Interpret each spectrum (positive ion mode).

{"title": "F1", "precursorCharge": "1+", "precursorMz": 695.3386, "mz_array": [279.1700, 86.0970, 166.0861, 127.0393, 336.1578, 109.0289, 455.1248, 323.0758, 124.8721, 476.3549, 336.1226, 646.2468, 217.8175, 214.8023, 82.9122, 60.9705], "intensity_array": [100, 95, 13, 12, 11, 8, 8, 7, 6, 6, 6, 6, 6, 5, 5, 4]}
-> Fragments with one fitting formula: 127.0393 C6H7O3+, 109.0289 C6H5O2+, 86.0970 C5H12N+. Ranked ion formulas (unconfirmed): C34H51N2O13+ (score 0.10, explains 71%). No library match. Retention 4.1 min.

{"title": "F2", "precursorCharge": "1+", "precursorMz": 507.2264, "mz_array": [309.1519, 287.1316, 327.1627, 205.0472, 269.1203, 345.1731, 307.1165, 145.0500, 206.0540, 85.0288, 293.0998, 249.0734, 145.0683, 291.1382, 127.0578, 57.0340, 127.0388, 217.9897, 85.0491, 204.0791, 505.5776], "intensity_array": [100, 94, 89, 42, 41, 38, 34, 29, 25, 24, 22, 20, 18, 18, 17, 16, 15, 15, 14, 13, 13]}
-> Neutral losses: C6H10O5 to 345.1731, C6H12O6 to 327.1627. Fragments with one fitting formula: 85.0288 C4H5O2+, 57.0340 C3H5O+. Formula: undetermined. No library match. Retention 4.2 min.

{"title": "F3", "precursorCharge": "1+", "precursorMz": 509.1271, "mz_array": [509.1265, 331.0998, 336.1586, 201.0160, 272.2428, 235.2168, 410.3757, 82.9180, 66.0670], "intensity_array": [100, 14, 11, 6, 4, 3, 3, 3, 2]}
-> Ion formula probably C21H26NaO13+. Estimated probability 0.75. Retention 2.3 min.
Candidates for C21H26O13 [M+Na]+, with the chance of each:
- 5,7-dihydroxychromone-7-O-rutinoside, CC1OC(OCC2OC(Oc3cc(O)c4c(=O)ccoc4c3)C(O)C(O)C2O)C(O)C(O)C1O 0.20
- CC1OC(OC2C(Oc3cc(O)c4c(=O)ccoc4c3)OC(CO)C(O)C2O)C(O)C(O)C1O 0.05
- something else 0.75
Fragment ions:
- 201.0160 = C9H6NaO4+
- 331.0998 = C12H20NaO9+
- 336.1586 = C18H24O6+•
- 509.1265 = C21H26NaO13+ precursor

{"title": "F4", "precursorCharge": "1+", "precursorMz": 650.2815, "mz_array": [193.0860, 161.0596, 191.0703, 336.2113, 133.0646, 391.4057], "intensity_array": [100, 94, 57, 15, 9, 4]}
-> Ion formula probably C29H46NO15+. What was isolated is the M+2 isotope of that ion. Estimated probability 0.52. Retention 3.5 min.

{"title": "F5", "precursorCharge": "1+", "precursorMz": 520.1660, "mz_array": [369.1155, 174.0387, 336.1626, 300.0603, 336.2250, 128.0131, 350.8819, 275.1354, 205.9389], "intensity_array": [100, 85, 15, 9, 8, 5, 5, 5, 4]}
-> The ion is C21H30NO14+. A better scan would help confirm this. Retention 2.0 min.

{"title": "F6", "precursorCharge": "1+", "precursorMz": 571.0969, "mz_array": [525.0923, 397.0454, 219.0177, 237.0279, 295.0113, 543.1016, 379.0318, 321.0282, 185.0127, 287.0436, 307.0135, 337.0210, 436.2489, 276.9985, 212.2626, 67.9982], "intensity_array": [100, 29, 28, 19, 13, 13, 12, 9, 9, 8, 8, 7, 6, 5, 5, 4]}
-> Neutral losses: CO to 543.1016, CH2O2 to 525.0923. Formula: undetermined. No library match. Retention 3.4 min.

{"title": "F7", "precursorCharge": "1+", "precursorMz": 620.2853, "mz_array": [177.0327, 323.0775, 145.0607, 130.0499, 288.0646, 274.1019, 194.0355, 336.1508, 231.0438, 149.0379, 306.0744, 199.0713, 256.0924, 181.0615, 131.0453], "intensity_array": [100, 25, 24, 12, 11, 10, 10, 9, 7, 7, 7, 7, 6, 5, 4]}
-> Fragments with one fitting formula: 145.0607 C5H9N2O3+, 130.0499 C5H8NO3+. Formula: undetermined. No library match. Retention 4.2 min.

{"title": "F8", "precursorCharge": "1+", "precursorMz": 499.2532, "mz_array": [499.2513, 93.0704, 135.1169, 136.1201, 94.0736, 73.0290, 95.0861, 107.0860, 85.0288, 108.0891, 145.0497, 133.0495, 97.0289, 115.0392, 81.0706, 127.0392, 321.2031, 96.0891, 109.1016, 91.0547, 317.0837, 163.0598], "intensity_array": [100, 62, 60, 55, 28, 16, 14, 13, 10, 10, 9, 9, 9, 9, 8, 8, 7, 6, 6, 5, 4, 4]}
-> Ion formula probably C25H39O10+. Estimated probability 0.60. Retention 4.3 min.
Fragment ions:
- 73.0290 = C3H5O2+
- 81.0706 = C6H9+
- 85.0288 = C4H5O2+
- 91.0547 = C7H7+
- 93.0704 = C7H9+
- 95.0861 = C7H11+
- 97.0289 = C5H5O2+
- 107.0860 = C8H11+
- 109.1016 = C8H13+
- 115.0392 = C5H7O3+
- 127.0392 = C6H7O3+
- 133.0495 = C5H9O4+
- 135.1169 = C10H15+
- 145.0497 = C6H9O4+
- 163.0598 = C6H11O5+
- 499.2513 = C25H39O10+ precursor

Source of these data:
Organism or sample type: Leucanthemum
Mass spectrometer: Orbitrap Fusion
Setting: botanical garden, adult live plants
Material: stem
Project: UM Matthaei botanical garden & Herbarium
